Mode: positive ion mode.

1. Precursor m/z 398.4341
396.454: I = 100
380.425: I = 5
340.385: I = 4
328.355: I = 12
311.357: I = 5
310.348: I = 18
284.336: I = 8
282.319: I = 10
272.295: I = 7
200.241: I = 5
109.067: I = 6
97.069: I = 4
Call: Best ion formula, uncertain: C26H56NO+. Some main peaks are unassigned, so the spectrum may be mixed. RT 573 s.

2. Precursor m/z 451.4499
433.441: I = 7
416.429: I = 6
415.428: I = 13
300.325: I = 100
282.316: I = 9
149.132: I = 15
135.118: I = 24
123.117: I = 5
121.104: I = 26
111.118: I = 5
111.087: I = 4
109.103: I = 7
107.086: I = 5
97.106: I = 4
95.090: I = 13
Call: Best ion formula, uncertain: C30H59O2+. A better scan would help confirm this. Some main peaks are unassigned, so the spectrum may be mixed. RT 574 s.

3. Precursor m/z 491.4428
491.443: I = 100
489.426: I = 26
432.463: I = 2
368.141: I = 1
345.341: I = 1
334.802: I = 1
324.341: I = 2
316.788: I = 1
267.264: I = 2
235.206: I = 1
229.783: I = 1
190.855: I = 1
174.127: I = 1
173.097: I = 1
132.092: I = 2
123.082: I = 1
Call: Best ion formula, uncertain: C30H60NaO3+. A better scan would help confirm this. RT 574 s.

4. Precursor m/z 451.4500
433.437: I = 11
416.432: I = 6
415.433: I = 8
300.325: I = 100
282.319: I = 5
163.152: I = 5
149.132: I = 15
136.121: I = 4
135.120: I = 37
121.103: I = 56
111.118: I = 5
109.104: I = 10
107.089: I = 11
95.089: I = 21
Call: Best ion formula, uncertain: C30H59O2+. A better scan would help confirm this. Some main peaks are unassigned, so the spectrum may be mixed. RT 575 s.

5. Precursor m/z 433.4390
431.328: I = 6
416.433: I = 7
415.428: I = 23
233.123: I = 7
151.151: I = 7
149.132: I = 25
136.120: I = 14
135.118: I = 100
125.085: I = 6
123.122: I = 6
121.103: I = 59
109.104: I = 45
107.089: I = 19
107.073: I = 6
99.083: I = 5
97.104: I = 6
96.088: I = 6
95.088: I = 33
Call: Best ion formula, uncertain: C30H57O+. RT 576 s.

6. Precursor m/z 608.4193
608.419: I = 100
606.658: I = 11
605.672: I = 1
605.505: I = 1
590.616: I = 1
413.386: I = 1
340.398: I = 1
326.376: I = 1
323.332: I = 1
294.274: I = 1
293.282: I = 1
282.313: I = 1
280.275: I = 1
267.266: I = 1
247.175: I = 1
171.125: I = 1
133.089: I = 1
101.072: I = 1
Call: Best ion formula, uncertain: C36H60NNaO3P+. This ion alone may not settle the call. RT 580 s.

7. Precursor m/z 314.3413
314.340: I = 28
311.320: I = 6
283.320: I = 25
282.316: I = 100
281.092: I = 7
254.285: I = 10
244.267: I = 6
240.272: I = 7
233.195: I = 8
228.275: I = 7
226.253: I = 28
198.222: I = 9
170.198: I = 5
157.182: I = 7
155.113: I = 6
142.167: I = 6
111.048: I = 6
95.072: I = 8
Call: Best ion formula, uncertain: C20H44NO+. A better scan would help confirm this. RT 585 s.
Assigned peaks: 314.340: C20H44NO+ (precursor); 282.316: C19H40N+ loss of CH4O; 254.285: C17H36N+ loss of C3H8O; 226.253: C15H32N+ loss of C5H12O; 198.222: C13H28N+

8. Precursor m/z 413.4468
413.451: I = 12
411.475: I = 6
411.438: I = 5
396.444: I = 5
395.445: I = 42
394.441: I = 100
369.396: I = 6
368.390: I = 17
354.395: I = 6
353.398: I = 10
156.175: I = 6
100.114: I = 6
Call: Best ion formula, uncertain: C26H57N2O+. This ion alone may not settle the call. Some main peaks are unassigned, so the spectrum may be mixed. RT 586 s.

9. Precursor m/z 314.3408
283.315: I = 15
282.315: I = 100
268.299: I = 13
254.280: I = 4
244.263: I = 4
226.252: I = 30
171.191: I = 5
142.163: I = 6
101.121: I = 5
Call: Best ion formula, uncertain: C20H44NO+. A better scan would help confirm this. RT 588 s.

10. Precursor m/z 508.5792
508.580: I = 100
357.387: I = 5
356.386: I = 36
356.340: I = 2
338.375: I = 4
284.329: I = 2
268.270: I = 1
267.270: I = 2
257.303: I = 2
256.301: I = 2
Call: Best ion formula, uncertain: C35H74N+. A better scan would help confirm this. RT 591 s.

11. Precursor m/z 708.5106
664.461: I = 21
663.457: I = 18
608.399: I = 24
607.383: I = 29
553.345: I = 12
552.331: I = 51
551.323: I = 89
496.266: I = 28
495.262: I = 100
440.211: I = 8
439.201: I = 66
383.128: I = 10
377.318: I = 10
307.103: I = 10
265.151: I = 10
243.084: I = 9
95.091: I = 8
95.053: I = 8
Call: Precursor loses C2H7N to 663.457. RT 593 s.

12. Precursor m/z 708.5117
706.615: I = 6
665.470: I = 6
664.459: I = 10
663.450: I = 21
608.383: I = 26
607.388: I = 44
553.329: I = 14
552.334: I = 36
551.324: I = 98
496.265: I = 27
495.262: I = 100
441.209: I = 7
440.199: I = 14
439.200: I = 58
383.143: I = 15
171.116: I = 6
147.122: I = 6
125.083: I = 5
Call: Candidate ion formulas, none certain: C37H75NO9P+ (64% of fragment height). RT 595 s.

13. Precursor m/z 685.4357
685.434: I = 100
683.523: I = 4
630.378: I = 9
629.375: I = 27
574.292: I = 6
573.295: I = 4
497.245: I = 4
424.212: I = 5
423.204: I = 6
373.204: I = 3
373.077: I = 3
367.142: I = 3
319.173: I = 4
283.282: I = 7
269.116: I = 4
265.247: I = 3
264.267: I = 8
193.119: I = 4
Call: Best ion formula, uncertain: C42H63NaO4P+. This ion alone may not settle the call. RT 595 s.

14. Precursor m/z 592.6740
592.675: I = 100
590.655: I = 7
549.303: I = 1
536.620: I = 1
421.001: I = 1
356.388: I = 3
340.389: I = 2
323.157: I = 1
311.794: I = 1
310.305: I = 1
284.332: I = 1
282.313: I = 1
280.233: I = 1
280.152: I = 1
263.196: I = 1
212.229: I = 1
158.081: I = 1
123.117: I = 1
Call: The ion is C41H86N+. A better scan would help confirm this. RT 598 s.

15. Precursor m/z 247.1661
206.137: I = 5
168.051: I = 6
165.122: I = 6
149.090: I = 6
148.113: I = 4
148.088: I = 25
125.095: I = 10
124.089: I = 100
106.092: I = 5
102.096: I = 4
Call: Best ion formula, uncertain: C12H19N6+. RT 600 s.
Assigned peaks: 148.088: C8H10N3+ loss of C4H9N3; 124.089: C6H10N3+

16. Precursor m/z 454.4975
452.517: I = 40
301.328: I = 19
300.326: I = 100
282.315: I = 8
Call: Best ion formula, uncertain: C30H64NO+. RT 601 s.
Assigned peaks: 300.326: C19H42NO+; 282.315: C19H40N+

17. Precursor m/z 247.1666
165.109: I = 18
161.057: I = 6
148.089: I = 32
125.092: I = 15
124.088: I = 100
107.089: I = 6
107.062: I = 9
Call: Best ion formula, uncertain: C12H19N6+. A better scan would help confirm this. RT 602 s.
Assigned peaks: 161.057: C6H5N6+ loss of C6H14; 124.088: C6H10N3+; 107.062: C6H7N2+

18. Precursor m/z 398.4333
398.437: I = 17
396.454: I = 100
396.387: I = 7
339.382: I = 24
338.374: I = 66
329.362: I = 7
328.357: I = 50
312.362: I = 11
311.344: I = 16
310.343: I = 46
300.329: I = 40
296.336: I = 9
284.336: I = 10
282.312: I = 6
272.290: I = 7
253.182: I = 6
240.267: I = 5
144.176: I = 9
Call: Best ion formula, uncertain: C26H56NO+. A better scan would help confirm this. Some main peaks are unassigned, so the spectrum may be mixed. RT 603 s.

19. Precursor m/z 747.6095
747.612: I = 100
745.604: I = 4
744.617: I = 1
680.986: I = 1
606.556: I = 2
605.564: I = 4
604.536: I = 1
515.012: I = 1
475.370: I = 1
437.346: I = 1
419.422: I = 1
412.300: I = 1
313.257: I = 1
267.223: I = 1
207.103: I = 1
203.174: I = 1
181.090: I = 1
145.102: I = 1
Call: Best ion formula, uncertain: C44H84NaO7+. This ion alone may not settle the call. RT 603 s.

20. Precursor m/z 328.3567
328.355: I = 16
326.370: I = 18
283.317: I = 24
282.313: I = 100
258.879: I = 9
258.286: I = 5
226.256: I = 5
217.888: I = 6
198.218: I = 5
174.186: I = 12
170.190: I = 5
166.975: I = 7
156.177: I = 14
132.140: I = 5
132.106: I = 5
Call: The ion is C21H46NO+. A better scan would help confirm this. Some main peaks are unassigned, so the spectrum may be mixed. RT 604 s.

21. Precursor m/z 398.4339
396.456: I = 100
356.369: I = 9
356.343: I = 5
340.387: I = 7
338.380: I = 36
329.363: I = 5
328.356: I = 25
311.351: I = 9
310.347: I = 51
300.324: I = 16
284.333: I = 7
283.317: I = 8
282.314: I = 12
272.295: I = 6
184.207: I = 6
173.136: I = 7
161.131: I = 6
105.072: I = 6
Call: Best ion formula, uncertain: C26H56NO+. A better scan would help confirm this. RT 605 s.

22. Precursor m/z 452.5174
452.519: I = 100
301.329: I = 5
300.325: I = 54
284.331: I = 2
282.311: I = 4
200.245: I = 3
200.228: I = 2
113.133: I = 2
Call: Best ion formula, uncertain: C31H66N+. RT 607 s.

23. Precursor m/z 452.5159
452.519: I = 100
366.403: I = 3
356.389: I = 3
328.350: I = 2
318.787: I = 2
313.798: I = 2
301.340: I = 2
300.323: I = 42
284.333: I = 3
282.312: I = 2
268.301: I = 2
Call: Best ion formula, uncertain: C31H66N+. A better scan would help confirm this. RT 611 s.

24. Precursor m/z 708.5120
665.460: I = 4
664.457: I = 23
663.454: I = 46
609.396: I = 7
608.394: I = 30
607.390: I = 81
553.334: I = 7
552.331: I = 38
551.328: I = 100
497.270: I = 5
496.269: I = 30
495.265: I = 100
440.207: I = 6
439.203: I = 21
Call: Candidate ion formulas, none certain: C37H75NO9P+ (81% of fragment height). RT 611 s.

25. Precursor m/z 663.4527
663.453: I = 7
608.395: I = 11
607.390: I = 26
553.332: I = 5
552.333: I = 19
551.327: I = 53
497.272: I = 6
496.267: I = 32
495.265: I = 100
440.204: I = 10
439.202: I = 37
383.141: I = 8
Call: Best ion formula, uncertain: C42H64O4P+. This ion alone may not settle the call. RT 612 s.

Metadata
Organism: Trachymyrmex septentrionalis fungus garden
Acquired on: maXis
Run details: time: day 4; material: fungus garden; treatment: untreated (dry); extract: dichloromethane:methanol 2:1
Project: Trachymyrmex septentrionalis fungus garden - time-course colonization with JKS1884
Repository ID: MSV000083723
